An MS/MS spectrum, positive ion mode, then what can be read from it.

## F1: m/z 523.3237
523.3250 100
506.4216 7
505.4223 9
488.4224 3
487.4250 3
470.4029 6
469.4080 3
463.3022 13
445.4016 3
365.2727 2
The ion is C27H48NaO8+. Another ion of the same compound would help confirm this. RT 185 s.

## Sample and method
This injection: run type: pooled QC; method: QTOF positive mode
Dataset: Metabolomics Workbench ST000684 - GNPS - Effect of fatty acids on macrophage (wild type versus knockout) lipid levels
